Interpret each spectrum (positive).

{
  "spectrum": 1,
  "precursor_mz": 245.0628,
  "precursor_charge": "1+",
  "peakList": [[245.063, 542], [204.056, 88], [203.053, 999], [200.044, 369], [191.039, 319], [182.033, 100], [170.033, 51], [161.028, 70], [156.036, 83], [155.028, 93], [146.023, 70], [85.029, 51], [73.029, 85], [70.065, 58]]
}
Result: Ion C8H14NaO7+, likely [M+Na]+ of C8H14O7; structure open. A better scan would help confirm this. It comes off at 0.3 min.
Peak formulas, by exact mass: 73.029 C3H5O2+; 85.029 C4H5O2+; 203.053 C6H12NaO6+; 245.063 precursor

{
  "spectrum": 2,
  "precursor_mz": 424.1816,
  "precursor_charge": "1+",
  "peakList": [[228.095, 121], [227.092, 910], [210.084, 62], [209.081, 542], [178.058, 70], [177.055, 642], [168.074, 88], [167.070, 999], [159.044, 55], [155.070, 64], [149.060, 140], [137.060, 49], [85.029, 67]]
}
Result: [M+NH4]+ of C17H26O11; a weak lead is COc1cc(C(O)C(CO)OC2OC(CO)C(O)C(O)C2O)cc(OC)c1O or something close to it. It comes off at 0.4 min.
Ranked candidates for C17H26O11 [M+NH4]+: COc1cc(C(O)C(O)CO)cc(OC)c1OC1OC(CO)C(O)C(O)C1O: 0.15; COc1cc(C(O)C(CO)OC2OC(CO)C(O)C(O)C2O)cc(OC)c1O: 0.13; COc1cc(C(OC2OC(CO)C(O)C(O)C2O)C(O)CO)cc(OC)c1O: 0.12; COc1cc(C(O)C(O)COC2OC(CO)C(O)C(O)C2O)cc(OC)c1O: 0.03; other: 0.57
Peak formulas, by exact mass: 85.029 C4H5O2+; 137.060 C8H9O2+; 149.060 C9H9O2+; 155.070 C8H11O3+; 159.044 C10H7O2+; 167.070 C9H11O3+; 177.055 C10H9O3+; 209.081 C11H13O4+; 227.092 C11H15O5+

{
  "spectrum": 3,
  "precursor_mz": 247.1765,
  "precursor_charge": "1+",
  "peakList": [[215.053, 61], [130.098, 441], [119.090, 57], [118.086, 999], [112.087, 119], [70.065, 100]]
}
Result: Small ions: 118.086 C5H12NO2+, 70.065 C4H8N+. Formula candidates: C10H23N4O3+, score 0.14. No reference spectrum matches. It comes off at 0.3 min.

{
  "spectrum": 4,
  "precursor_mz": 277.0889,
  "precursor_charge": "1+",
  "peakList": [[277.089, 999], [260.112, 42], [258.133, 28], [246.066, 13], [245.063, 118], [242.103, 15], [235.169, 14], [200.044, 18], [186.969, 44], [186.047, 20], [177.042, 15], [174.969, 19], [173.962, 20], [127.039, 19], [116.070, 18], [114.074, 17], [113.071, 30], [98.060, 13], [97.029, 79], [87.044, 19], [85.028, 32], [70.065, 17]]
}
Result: Losses from the precursor: CH4O to 245.063. Small ions: 116.070 C5H10NO2+, 113.071 C5H9N2O+, 87.044 C4H7O2+, 85.028 C4H5O2+, 70.065 C4H8N+. No confident formula. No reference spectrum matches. It comes off at 0.3 min.

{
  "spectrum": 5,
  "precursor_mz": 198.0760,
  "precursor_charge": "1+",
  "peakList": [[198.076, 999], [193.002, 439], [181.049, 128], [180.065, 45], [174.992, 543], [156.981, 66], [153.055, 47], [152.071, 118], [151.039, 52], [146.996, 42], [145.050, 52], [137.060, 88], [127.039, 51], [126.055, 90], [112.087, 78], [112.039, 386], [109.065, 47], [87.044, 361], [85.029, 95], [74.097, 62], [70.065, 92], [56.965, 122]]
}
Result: Probably not a sample metabolite as such: calcium adduct ion, CaC3H16N3O4+. It comes off at 0.4 min.

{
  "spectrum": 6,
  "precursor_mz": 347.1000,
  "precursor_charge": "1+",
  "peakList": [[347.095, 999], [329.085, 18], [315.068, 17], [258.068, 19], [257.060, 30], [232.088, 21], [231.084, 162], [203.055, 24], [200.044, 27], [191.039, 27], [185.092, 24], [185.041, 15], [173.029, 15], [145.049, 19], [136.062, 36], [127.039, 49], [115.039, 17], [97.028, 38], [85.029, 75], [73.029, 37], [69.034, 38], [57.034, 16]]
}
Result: Small ions: 115.039 C5H7O3+, 85.029 C4H5O2+, 73.029 C3H5O2+, 69.034 C4H5O+, 57.034 C3H5O+. No confident formula. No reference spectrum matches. It comes off at 0.3 min.

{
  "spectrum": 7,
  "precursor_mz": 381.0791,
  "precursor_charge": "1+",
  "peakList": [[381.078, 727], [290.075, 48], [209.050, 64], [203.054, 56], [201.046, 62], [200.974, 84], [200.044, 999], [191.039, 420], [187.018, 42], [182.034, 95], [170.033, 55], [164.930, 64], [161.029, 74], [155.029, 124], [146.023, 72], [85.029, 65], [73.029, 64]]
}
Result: Tentative composition C12H22KO11+. A better scan would help confirm this. It comes off at 0.3 min.
Peak formulas, by exact mass: 73.029 C3H5O2+; 85.029 C4H5O2+; 203.054 C8H11O6+; 381.078 precursor

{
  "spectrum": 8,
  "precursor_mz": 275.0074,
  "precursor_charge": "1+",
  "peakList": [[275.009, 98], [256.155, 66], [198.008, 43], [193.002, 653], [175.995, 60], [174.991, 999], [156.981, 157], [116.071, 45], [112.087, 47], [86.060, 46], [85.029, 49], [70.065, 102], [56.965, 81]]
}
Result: Reads as metal adduct ion. It comes off at 0.4 min.

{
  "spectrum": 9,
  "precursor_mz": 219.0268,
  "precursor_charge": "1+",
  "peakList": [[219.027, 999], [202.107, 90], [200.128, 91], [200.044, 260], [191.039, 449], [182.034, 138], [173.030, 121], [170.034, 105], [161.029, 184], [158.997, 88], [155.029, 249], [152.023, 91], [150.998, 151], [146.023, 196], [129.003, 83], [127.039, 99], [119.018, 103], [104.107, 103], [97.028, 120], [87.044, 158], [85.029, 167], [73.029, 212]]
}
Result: Tentative composition C6H12KO6+. A better scan would help confirm this. It comes off at 0.3 min.

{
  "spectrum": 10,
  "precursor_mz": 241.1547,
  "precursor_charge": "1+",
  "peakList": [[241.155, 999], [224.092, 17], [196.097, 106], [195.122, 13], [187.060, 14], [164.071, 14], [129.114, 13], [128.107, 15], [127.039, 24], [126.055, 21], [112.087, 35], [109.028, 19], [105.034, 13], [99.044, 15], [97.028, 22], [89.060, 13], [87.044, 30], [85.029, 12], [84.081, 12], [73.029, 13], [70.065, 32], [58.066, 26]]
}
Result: Tentative composition C12H21N2O3+. It comes off at 0.4 min.
Peak formulas, by exact mass: 58.066 C3H8N+; 70.065 C4H8N+; 73.029 C3H5O2+; 84.081 C5H10N+; 85.029 C4H5O2+; 87.044 C4H7O2+; 97.028 C5H5O2+; 99.044 C5H7O2+; 105.034 C7H5O+; 109.028 C6H5O2+; 126.055 C6H8NO2+; 127.039 C6H7O3+; 128.107 C7H14NO+; 164.071 C9H10NO2+; 196.097 C10H14NO3+; 241.155 precursor

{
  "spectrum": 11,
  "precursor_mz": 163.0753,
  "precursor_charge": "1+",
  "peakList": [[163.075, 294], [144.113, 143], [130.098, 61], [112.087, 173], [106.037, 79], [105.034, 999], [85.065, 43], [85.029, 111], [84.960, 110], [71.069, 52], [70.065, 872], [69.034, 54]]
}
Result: Losses from the precursor: C6H6 to 85.029. Small ions: 85.029 C4H5O2+, 70.065 C4H8N+, 69.034 C4H5O+. Commonly read as 70.065 (proline immonium), though other structures fit. No confident formula. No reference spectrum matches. It comes off at 0.4 min.

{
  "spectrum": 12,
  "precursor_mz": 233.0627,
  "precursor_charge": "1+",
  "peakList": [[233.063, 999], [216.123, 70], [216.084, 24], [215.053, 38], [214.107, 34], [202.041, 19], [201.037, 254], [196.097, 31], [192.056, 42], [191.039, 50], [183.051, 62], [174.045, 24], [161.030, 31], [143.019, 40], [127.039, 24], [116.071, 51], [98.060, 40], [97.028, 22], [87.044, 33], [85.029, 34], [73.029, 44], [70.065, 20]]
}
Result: Ion C7H14NaO7+, likely [M+Na]+ of C7H14O7; structure open. A better scan would help confirm this. It comes off at 0.3 min.
Peak formulas, by exact mass: 73.029 C3H5O2+; 85.029 C4H5O2+; 87.044 C4H7O2+; 97.028 C5H5O2+; 127.039 C6H7O3+; 143.019 C2H7O7+; 183.051 C5H11O7+; 201.037 C6H10NaO6+; 215.053 C7H12NaO6+; 233.063 precursor

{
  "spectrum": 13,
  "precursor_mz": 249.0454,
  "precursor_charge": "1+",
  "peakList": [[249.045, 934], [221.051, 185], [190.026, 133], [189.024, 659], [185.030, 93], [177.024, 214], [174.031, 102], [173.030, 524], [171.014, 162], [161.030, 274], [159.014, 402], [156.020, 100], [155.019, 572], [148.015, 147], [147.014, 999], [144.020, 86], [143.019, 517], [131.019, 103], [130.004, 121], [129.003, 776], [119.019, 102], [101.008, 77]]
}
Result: Losses from the precursor: CO to 221.051, C2H4O2 to 189.024. No confident formula. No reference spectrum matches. It comes off at 0.3 min.

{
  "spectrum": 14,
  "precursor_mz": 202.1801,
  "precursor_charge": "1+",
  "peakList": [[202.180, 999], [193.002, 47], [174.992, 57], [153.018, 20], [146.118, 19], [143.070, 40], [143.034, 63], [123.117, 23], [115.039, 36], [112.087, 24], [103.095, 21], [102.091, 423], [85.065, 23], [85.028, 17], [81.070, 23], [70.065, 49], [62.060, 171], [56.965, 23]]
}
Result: Ion C11H24NO2+, likely [M+H]+ of C11H23NO2; structure open. It comes off at 0.4 min.
Ranked candidates for C11H23NO2 [M+H]+: 4-Hydroxy-1-(2-hydroxyethyl)-2,2,6,6-tetramethylpiperidine, CC1(C)CC(O)CC(C)(C)N1CCO: 0.15; other: 0.85
Peak formulas, by exact mass: 62.060 C2H8NO+; 70.065 C4H8N+; 81.070 C6H9+; 85.028 C4H5O2+; 85.065 C5H9O+; 102.091 C5H12NO+; 123.117 C9H15+; 146.118 C7H16NO2+; 202.180 precursor

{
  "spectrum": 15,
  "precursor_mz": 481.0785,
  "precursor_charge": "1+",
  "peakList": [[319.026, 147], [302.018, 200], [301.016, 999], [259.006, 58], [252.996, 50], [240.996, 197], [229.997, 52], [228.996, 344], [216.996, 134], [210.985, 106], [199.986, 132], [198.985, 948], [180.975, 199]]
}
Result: Losses from the precursor: C6H10O5 to 319.026, C6H12O6 to 301.016. No confident formula. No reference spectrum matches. It comes off at 0.3 min.

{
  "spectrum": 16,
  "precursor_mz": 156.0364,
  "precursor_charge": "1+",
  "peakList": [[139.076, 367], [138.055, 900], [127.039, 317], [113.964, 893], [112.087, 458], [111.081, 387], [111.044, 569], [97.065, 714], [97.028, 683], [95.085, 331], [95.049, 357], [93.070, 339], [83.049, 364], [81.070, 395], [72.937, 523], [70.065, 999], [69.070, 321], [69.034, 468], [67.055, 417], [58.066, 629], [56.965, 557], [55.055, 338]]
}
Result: No confident formula. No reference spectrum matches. It comes off at 0.4 min.

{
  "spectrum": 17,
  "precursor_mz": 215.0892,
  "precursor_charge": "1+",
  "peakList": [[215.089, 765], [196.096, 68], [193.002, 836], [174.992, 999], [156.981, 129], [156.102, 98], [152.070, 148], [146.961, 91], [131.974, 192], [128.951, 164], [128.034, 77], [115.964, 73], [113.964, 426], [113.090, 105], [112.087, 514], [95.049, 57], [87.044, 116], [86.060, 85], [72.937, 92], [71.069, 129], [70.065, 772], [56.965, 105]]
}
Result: Small ions: 87.044 C4H7O2+, 86.060 C4H8NO+, 70.065 C4H8N+. Commonly read as 70.065 (proline immonium), though other structures fit. No confident formula. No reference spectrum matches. It comes off at 0.4 min.

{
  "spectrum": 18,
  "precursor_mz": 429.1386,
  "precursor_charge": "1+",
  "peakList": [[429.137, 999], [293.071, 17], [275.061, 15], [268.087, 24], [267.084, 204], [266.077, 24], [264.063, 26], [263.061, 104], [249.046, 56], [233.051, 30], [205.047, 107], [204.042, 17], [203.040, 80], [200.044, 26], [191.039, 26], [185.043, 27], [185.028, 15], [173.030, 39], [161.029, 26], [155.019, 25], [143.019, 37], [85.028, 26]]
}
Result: [M+Na]+ of C17H26O11; a weak lead is COc1cc(C(O)C(O)CO)cc(OC)c1OC1OC(CO)C(O)C(O)C1O or something close to it. A better scan would help confirm this. It comes off at 0.3 min.
Ranked candidates for C17H26O11 [M+Na]+: COc1cc(C(O)C(O)CO)cc(OC)c1OC1OC(CO)C(O)C(O)C1O: 0.57; other: 0.43
Peak formulas, by exact mass: 85.028 C4H5O2+; 143.019 C2H7O7+; 155.019 C3H7O7+; 173.030 C3H9O8+; 185.043 C6H10NaO5+; 203.040 C4H11O9+; 205.047 C9H10NaO4+; 233.051 C5H13O10+; 249.046 C5H13O11+; 263.061 C6H15O11+; 266.077 C11H15NaO6+•; 267.084 C11H16NaO6+; 275.061 C7H15O11+; 429.137 precursor

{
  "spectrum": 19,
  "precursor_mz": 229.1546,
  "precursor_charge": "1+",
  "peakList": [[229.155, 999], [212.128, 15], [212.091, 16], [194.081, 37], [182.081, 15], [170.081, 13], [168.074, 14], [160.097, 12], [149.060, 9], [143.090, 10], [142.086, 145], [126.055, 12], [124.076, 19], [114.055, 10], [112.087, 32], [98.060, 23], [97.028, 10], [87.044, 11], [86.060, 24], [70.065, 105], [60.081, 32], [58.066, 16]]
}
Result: [M]+ of C11H21N2O3, probably Tmap, CC(C(=O)N1CCCC1C(=O)[O-])[N+](C)(C)C. It comes off at 0.4 min.
Ranked candidates for C11H20N2O3 [M]+: Tmap, CC(C(=O)N1CCCC1C(=O)[O-])[N+](C)(C)C: 0.77; other: 0.23
Peak formulas, by exact mass: 58.066 C3H8N+; 60.081 C3H10N+ protonated trimethylamine; 70.065 C4H8N+ pyrrolinium (proline/pyrrolidine immonium); 86.060 C4H8NO+; 87.044 C4H7O2+; 97.028 C5H5O2+; 98.060 C5H8NO+; 114.055 C5H8NO2+; 124.076 C7H10NO+; 126.055 C6H8NO2+; 142.086 C7H12NO2+; 160.097 C7H14NO3+; 170.081 C8H12NO3+; 212.128 C11H18NO3+; 229.155 precursor

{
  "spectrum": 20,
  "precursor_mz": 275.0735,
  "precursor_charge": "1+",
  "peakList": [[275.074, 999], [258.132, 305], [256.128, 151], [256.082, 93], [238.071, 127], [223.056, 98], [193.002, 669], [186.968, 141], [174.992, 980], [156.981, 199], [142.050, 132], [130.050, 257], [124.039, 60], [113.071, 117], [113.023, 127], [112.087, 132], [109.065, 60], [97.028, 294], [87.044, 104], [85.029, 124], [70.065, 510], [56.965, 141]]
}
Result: Tentative composition C10H12N4NaO4+. A better scan would help confirm this. It comes off at 0.4 min.
Ranked candidates for C10H12N4O4 [M+Na]+: Deoxyinosine, O=c1[nH]cnc2c1ncn2C1CC(O)C(CO)O1: 0.31; other: 0.69
Peak formulas, by exact mass: 70.065 C4H8N+; 85.029 C4H5O2+; 87.044 C4H7O2+; 97.028 C5H5O2+; 109.065 C7H9O+; 112.087 C5H10N3+; 113.023 C5H5O3+; 113.071 C5H9N2O+; 124.039 C6H6NO2+; 130.050 C5H8NO3+; 142.050 C6H8NO3+; 238.071 C9H10N4O4+•; 275.074 precursor

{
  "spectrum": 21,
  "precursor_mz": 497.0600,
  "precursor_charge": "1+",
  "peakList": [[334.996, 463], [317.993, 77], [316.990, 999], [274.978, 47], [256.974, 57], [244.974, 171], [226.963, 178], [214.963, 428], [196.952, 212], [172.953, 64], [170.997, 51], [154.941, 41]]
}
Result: Reads as inorganic or metal-containing ion. It comes off at 0.3 min.

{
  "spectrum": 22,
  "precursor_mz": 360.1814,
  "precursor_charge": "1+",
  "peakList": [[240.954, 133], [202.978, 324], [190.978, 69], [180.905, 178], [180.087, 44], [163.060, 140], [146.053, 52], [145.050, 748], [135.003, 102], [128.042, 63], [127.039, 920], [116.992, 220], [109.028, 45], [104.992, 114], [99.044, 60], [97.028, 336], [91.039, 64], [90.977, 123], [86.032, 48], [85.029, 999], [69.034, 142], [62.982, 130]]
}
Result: [M+NH4]+ of C20H22O5; a weak lead is Di(propylene glycol) dibenzoate, CC(COCC(C)OC(=O)c1ccccc1)OC(=O)c1ccccc1 or something close to it. Class: Benzene and substituted derivatives. A better scan would help confirm this. It comes off at 0.3 min.
Ranked candidates for C20H22O5 [M+NH4]+: Di(propylene glycol) dibenzoate, CC(COCC(C)OC(=O)c1ccccc1)OC(=O)c1ccccc1: 0.29; 2-(2-benzoyloxypropoxy)propyl benzoate, CC(COC(=O)c1ccccc1)OCC(C)OC(=O)c1ccccc1: 0.15; 2-(1-benzoyloxypropan-2-yloxy)propyl benzoate, CC(COC(=O)c1ccccc1)OC(C)COC(=O)c1ccccc1: 0.08; 3-(3-benzoyloxypropoxy)propyl benzoate, O=C(OCCCOCCCOC(=O)c1ccccc1)c1ccccc1: 0.04; other: 0.44
Peak formulas, by exact mass: 69.034 C4H5O+; 85.029 C4H5O2+; 91.039 C3H7O3+; 97.028 C5H5O2+; 99.044 C5H7O2+; 109.028 C6H5O2+; 127.039 C6H7O3+; 145.050 C6H9O4+; 163.060 C6H11O5+; 180.087 C6H14NO5+

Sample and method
Organism: Homo sapiens
Acquired on: Q Exactive
Sample: method: C18 reverse phase, positive ESI, Q Exactive; time: day 4; material: arm skin swab; extract: ethanol-water (9:1)
Accession: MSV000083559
